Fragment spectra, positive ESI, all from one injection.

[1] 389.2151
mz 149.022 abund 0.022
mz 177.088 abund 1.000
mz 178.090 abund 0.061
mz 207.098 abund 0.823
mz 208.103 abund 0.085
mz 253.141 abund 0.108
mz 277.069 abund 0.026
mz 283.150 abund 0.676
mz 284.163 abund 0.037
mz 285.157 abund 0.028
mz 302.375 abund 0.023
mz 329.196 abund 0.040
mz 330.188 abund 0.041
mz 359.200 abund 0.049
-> C15H29N6O6+; most likely C15H28N6O6 as [M+H]+. No structure assigned. (p = 0.86). Observed at 242 s.
Candidates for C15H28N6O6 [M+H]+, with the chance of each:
- COCN(COC)c1nc(N(COC)COC)nc(N2COC(C)OC2)n1 (10%)
- COCN(COC)c1nc(N(COC)COC)nc(N(COC)C(C)=O)n1 (in silico) (3%)
- something else (87%)
Peak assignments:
- 283.150 = C11H19N6O3+
- 177.088 = C7H9N6+

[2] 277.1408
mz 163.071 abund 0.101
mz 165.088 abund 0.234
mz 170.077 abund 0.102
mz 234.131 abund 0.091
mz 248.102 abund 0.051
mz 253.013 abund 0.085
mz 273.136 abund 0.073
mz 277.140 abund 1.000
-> Best ion formula, uncertain: C14H22NaO4+. Another ion of the same compound would help confirm this. Observed at 268 s.

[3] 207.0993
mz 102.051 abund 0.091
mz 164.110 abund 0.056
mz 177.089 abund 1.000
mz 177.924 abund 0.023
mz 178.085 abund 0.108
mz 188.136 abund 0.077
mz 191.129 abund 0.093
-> Precursor loses CH2O to 177.089. Observed at 234 s.

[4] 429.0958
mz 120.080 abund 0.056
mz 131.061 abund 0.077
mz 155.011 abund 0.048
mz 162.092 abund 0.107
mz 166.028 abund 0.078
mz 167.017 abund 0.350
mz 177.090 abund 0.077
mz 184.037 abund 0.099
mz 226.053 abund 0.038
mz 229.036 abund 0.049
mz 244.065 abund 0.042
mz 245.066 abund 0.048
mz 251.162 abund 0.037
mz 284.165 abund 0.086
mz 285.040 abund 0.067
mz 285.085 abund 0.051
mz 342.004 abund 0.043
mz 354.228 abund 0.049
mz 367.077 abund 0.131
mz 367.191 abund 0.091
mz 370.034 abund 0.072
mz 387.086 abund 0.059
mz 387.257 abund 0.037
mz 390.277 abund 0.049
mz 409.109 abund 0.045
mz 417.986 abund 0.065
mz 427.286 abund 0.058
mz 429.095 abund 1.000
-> Precursor loses C2H2O to 387.086. Fragments with one fitting formula: 120.080 C8H10N+. Formula candidates: C17H21N2O9S+ (73% of fragment height). Observed at 259 s.

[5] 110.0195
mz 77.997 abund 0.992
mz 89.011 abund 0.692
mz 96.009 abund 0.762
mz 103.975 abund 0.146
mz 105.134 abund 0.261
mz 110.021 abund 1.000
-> Reads as magnesium adduct ion (MgC2H7O2Na+). A better scan would help confirm this. (p = 0.76). Observed at 258 s.

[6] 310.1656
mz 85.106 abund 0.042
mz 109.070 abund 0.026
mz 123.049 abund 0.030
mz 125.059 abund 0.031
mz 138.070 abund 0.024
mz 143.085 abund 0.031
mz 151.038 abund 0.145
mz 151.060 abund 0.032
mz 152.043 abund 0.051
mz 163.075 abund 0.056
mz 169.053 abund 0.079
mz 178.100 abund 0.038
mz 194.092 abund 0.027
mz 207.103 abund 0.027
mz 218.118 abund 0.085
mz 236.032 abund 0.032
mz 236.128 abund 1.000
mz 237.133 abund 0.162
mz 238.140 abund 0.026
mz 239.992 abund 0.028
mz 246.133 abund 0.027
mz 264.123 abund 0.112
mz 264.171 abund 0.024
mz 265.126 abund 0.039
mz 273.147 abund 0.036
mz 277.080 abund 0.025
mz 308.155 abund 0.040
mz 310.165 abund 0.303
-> Best ion formula, uncertain: C16H24NO5+. (p = 0.58). Observed at 264 s.
Peak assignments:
- 310.165 = precursor
- 264.123 = C14H18NO4+
- 236.128 = C13H18NO3+
- 218.118 = C13H16NO2+
- 163.075 = C10H11O2+
- 151.038 = C8H7O3+

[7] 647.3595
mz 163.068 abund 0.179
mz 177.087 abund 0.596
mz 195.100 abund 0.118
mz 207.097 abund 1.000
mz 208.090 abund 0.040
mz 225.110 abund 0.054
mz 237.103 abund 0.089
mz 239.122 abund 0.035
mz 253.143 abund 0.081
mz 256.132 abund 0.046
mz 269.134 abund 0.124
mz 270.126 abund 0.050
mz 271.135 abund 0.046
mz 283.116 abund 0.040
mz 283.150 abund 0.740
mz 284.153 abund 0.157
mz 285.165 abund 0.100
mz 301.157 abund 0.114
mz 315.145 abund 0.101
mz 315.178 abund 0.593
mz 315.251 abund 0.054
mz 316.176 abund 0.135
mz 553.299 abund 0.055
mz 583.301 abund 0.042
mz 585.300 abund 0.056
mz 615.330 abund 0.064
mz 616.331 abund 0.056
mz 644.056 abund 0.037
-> [M+H]+ of C24H46N12O9; best candidate, uncertain: COCN(COC)c1nc(NCOCNc2nc(N(COC)COC)nc(N(COC)COC)n2)nc(N(COC)COC)n1. (p = 0.55). Observed at 268 s.
Candidates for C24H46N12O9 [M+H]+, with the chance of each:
- COCN(COC)c1nc(NCOCNc2nc(N(COC)COC)nc(N(COC)COC)n2)nc(N(COC)COC)n1 (55%)
- something else (45%)
Peak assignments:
- 615.330 = C23H43N12O8+
- 583.301 = C22H39N12O7+
- 237.103 = C15H13N2O+
- 225.110 = C8H13N6O2+
- 207.097 = C7H15N2O5+

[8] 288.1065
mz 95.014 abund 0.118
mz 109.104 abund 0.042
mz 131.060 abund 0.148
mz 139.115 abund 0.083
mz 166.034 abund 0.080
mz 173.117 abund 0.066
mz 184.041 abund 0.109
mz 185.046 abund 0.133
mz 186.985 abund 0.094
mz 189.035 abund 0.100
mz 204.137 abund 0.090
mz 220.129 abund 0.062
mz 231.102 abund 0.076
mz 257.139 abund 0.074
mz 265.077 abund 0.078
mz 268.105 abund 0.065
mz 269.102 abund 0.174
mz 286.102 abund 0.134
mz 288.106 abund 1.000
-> Fragments with one fitting formula: 131.060 C8H7N2+, 95.014 C5H3O2+. Observed at 269 s.

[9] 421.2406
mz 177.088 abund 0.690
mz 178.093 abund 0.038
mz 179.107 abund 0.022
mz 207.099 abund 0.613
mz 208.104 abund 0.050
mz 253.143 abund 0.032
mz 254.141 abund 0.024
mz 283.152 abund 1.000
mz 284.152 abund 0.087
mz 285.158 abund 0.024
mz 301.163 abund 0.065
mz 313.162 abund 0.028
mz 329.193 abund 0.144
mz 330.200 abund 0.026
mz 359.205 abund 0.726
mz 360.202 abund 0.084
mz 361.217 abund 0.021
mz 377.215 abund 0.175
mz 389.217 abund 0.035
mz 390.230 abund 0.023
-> Likely COCOCN(COC)c1nc(N(COC)COC)nc(N(COC)COC)n1 (C16H32N6O7, [M+H]+). Class: Organonitrogen compounds. (p = 0.73). Observed at 241 s.
Candidates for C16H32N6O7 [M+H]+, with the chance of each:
- COCOCN(COC)c1nc(N(COC)COC)nc(N(COC)COC)n1 (73%)
- something else (27%)
Peak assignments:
- 377.215 = C14H29N6O6+
- 359.205 = C14H27N6O5+ from *CN(COC)c1nc(N(COC)COC)nc(N(COC)COC)n1
- 329.193 = C13H25N6O4+
- 207.099 = C8H11N6O+

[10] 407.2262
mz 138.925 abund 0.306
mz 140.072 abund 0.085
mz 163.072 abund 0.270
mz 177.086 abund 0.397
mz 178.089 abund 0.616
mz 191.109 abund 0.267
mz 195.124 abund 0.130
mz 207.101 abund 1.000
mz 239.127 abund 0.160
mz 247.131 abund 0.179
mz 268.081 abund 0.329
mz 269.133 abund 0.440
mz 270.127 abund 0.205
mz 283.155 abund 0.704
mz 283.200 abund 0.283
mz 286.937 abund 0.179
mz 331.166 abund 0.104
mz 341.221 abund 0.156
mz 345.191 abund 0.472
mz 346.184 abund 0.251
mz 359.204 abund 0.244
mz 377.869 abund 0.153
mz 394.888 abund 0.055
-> Best ion formula, uncertain: C15H31N6O7+. A better scan would help confirm this. (p = 0.74). Observed at 243 s.
Candidates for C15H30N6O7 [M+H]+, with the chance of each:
- COCOCN(COC)c1nc(N(CO)COC)nc(N(COC)COC)n1 (31%)
- something else (69%)
Peak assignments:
- 359.204 = C14H27N6O5+
- 346.184 = C14H26N4O6+•
- 283.200 = C13H25N5O2+•
- 269.133 = C9H21N2O7+
- 247.131 = C13H17N3O2+•
- 177.086 = C6H13N2O4+

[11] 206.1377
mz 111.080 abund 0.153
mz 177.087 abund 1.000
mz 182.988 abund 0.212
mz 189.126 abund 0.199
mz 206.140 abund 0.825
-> Best ion formula, uncertain: C9H20NO4+. A better scan would help confirm this. Some main peaks are unassigned, so the spectrum may be mixed. Observed at 233 s.

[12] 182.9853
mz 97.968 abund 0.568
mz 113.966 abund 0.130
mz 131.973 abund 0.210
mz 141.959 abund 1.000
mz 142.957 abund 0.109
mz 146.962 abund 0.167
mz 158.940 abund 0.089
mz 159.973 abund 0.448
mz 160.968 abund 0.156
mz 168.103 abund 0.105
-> Likely inorganic or metal-containing ion. (p = 0.80). Observed at 257 s.

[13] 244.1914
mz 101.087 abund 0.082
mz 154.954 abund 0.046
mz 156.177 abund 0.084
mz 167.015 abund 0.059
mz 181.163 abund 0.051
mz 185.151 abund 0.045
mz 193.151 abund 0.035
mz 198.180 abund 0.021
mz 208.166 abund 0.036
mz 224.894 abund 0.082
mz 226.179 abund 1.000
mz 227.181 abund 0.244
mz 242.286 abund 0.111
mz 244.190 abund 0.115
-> C13H26NO3+; most likely C13H25NO3 as [M+H]+. No structure assigned. (p = 0.83). Observed at 247 s.
Candidates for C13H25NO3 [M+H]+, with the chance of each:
- N-Undecanoylglycine, CCCCCCCCCCC(=O)NCC(=O)O (18%)
- something else (82%)
Peak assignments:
- 244.190 = precursor
- 226.179 = C13H24NO2+

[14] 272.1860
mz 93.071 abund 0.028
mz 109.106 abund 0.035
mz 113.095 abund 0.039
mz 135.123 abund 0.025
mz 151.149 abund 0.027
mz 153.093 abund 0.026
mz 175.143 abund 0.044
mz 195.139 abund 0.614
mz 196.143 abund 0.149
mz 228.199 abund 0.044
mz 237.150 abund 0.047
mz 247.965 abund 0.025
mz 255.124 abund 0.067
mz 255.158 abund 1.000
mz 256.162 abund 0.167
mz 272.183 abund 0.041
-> Best ion formula, uncertain: C14H26NO4+. A better scan would help confirm this. (p = 0.84). Observed at 267 s.
Peak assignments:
- 272.183 = precursor
- 255.158 = C14H23O4+
- 237.150 = C14H21O3+
- 195.139 = C12H19O2+

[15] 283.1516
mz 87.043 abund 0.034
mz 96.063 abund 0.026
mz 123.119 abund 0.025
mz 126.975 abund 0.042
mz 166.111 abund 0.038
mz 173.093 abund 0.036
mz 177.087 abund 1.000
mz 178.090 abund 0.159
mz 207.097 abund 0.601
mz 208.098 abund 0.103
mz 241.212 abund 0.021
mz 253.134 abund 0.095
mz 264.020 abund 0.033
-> Best ion formula, uncertain: C11H19N6O3+. May be an in-source fragment. Observed at 235 s.

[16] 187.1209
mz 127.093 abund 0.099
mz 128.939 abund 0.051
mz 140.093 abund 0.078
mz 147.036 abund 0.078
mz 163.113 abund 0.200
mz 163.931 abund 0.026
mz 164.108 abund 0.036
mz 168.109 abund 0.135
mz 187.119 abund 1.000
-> The ion is C10H16N2Na+. Another ion of the same compound would help confirm this. Observed at 249 s.

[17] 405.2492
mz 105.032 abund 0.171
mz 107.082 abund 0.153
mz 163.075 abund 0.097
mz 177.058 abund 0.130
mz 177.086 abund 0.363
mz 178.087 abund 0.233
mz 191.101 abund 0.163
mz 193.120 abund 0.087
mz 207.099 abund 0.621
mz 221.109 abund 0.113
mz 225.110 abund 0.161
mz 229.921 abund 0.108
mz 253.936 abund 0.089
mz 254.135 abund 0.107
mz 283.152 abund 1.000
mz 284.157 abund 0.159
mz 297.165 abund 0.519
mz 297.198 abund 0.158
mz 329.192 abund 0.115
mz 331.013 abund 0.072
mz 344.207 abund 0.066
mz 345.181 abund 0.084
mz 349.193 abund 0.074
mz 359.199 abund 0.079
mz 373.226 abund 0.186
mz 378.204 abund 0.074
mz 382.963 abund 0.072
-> Best ion formula, uncertain: C16H33N6O6+. A better scan would help confirm this. (p = 0.70). Observed at 256 s.
Candidates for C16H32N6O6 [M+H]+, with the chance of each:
- CCOCN(COC)c1nc(N(COC)COC)nc(N(COC)COC)n1 (29%)
- something else (71%)
Peak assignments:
- 329.192 = C13H25N6O4+
- 283.152 = C13H21N3O4+•
- 254.135 = C8H20N3O6+
- 225.110 = C10H15N3O3+•
- 207.099 = C8H11N6O+
- 193.120 = C8H13N6+
- 178.087 = C10H12NO2+
- 177.058 = C13H7N+•
- 163.075 = C10H11O2+
- 107.082 = C3H11N2O2+
- 105.032 = C5H3N3+•

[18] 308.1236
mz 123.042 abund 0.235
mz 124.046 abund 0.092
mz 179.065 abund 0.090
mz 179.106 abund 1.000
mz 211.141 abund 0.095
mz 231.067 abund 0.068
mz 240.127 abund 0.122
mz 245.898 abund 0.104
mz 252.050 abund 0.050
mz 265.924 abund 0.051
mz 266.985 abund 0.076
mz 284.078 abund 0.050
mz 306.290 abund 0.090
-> Formula candidates: C14H18N3O5+ (45% of fragment height). Observed at 246 s.

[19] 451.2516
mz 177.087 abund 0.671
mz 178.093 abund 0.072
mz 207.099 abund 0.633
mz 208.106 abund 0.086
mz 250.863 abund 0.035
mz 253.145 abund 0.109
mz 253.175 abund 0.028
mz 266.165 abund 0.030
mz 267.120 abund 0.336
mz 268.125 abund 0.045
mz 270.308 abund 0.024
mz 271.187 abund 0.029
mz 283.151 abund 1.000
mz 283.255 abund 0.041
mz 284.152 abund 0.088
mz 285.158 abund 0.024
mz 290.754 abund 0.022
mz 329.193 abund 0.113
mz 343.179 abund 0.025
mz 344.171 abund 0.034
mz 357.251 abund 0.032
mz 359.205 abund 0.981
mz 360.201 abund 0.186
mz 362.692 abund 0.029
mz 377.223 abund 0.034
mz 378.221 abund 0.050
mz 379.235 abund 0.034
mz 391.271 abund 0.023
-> Best ion formula, uncertain: C17H35N6O8+. (p = 0.57). Observed at 248 s.
Candidates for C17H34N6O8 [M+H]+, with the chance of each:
- COCOCN(COC)c1nc(N(COC)COC)nc(N(COC)COCOC)n1 (16%)
- something else (84%)
Peak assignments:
- 378.221 = C16H32N3O7+
- 360.201 = C15H28N4O6+•
- 359.205 = C14H27N6O5+
- 283.151 = C10H23N2O7+
- 267.120 = C9H19N2O7+
- 207.099 = C8H11N6O+

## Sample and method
Species: Homo sapiens
Acquired on: maXis
Method: C18 reverse phase, ESI positive, maXis
Clinical group: healthy, caries free
Dentition stage: Primary
Extract: methanol-water (4:1)
Material: saliva
Title: Children Saliva
